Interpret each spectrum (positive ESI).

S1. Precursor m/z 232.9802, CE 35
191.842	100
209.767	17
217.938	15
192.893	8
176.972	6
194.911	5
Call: Likely inorganic or metal-containing ion. This scan alone may not settle the call. Observed at 15.2 min.

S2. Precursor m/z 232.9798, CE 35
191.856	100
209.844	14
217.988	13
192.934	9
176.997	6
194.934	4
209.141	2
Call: Likely inorganic or metal-containing ion. This scan alone may not settle the call. Observed at 15.2 min.

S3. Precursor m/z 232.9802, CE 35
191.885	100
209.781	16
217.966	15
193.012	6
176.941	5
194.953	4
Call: Likely inorganic or metal-containing ion. This scan alone may not settle the call. Observed at 15.3 min.

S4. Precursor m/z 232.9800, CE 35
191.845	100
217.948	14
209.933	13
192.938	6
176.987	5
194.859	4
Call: Likely inorganic or metal-containing ion. This scan alone may not settle the call. Observed at 15.4 min.

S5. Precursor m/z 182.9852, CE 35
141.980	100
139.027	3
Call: Likely inorganic or metal-containing ion. Observed at 15.3 min.

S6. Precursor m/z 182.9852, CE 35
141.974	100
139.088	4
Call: Likely inorganic or metal-containing ion. Observed at 15.3 min.

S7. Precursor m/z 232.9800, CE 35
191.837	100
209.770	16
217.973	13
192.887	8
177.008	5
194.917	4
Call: Likely inorganic or metal-containing ion. Observed at 15.2 min.

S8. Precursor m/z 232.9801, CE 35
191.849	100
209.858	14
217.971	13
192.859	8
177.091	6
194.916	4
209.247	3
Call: Likely inorganic or metal-containing ion. This scan alone may not settle the call. Observed at 15.3 min.

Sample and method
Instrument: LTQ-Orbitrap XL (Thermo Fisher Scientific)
Sample metadata: blank or medium control
Title: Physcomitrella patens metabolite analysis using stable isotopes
